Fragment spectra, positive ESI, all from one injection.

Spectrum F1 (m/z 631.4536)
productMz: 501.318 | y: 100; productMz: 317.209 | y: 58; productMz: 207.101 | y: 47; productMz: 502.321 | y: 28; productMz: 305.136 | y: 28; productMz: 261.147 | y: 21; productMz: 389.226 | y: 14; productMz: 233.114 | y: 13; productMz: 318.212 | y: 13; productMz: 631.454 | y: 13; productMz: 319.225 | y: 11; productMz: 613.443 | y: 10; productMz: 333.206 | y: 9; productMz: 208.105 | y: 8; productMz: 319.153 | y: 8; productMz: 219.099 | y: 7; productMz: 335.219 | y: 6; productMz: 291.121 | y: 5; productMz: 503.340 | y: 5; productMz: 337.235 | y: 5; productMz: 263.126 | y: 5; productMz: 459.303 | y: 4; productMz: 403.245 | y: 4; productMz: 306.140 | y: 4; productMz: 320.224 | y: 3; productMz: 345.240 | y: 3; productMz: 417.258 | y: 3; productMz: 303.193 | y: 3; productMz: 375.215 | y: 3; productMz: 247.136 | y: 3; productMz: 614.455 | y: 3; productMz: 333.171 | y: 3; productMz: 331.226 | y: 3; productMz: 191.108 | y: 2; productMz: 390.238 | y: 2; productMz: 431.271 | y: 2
No confident formula. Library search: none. Observed at 8.3 min.

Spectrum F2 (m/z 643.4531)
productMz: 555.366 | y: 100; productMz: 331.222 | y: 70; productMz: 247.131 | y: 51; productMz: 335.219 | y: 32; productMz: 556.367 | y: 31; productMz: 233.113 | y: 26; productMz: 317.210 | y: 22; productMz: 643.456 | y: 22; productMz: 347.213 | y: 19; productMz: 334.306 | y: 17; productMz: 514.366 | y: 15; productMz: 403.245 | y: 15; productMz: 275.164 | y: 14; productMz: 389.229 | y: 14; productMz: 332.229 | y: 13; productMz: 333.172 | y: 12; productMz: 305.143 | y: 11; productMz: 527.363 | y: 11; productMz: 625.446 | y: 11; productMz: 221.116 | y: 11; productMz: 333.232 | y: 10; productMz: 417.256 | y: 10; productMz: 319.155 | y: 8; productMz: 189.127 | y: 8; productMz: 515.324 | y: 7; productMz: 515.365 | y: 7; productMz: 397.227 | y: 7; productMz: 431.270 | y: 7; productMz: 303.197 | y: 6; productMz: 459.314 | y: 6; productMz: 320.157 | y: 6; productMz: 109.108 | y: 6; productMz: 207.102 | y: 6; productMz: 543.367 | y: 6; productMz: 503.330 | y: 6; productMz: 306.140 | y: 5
Losses from the precursor: H2O to 625.446. No confident formula. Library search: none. Observed at 8.6 min.

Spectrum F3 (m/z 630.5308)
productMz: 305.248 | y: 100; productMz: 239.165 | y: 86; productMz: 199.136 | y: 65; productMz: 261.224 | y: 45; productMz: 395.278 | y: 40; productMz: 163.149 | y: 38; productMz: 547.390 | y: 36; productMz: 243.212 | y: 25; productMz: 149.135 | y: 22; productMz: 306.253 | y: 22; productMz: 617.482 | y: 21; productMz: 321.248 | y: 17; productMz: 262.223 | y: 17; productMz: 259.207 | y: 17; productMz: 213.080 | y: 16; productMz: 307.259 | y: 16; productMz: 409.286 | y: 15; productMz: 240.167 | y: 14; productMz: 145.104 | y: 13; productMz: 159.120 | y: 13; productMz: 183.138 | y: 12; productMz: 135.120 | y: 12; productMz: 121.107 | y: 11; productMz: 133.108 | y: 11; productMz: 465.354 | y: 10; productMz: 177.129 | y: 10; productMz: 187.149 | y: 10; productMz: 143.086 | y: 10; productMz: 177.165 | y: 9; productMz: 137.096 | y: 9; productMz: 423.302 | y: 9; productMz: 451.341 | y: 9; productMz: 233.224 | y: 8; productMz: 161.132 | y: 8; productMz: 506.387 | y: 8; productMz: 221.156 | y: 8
Low-mass fragments fit 163.149 C12H19+, 143.086 C11H11+. No confident formula. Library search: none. Observed at 8.9 min.

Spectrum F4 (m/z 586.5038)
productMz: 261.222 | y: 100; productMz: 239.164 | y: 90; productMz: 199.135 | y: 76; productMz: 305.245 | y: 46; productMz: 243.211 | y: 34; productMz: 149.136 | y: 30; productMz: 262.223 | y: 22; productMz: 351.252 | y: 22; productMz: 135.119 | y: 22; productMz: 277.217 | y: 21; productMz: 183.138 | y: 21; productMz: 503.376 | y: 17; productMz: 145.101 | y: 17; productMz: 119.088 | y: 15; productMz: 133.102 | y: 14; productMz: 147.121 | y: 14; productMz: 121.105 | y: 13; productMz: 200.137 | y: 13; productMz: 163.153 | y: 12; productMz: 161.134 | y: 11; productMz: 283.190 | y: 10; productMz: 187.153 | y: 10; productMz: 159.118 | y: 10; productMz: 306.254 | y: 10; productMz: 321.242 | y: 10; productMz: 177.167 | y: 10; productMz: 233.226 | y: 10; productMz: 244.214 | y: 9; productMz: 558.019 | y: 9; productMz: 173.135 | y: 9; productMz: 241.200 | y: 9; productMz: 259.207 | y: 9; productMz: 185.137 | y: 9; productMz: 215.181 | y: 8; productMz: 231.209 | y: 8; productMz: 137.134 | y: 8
Low-mass fragments fit 173.135 C13H17+, 161.134 C12H17+, 159.118 C12H15+, 133.102 C10H13+. Ranked ion formulas (unconfirmed): C34H68NO6+ 0.65. The first would be C34H64O6 as [M+NH4]+. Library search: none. Observed at 8.9 min.

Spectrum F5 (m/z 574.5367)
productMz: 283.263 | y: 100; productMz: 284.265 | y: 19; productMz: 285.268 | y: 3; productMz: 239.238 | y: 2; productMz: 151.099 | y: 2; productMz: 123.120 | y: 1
[M+NH4]+ of C34H68O5; a weak lead is 2-[2-(2-dodecoxyethoxy)ethoxy]ethyl hexadecanoate, CCCCCCCCCCCCCCCC(=O)OCCOCCOCCOCCCCCCCCCCCC or something close to it. Observed at 10.6 min.
Chance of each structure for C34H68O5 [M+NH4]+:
- 2-[2-(2-dodecoxyethoxy)ethoxy]ethyl hexadecanoate, CCCCCCCCCCCCCCCC(=O)OCCOCCOCCOCCCCCCCCCCCC (0.52)
- tetradecyl 4-[2-(2-dodecoxyethoxy)ethoxy]butanoate, CCCCCCCCCCCCCCOC(=O)CCCOCCOCCOCCCCCCCCCCCC (0.03)
- other (0.45)

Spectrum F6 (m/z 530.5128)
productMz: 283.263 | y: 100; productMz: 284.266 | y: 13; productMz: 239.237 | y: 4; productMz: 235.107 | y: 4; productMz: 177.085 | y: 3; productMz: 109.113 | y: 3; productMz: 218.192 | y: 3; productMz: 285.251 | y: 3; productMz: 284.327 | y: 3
Best ion formula, uncertain: C32H68NO4+. Observed at 10.8 min.

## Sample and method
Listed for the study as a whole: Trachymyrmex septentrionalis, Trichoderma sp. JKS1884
Instrument: maXis
Treatment: Trichoderma sp. JKS1884
Time: day 4
Extract: dichloromethane:methanol 2:1
Material: fungus garden
Study: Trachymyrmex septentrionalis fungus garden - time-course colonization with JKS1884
Tags: Fungal garden, Ants, Trachymyrmex septentrionalis, Fungus-growing ants, Trichoderma sp.
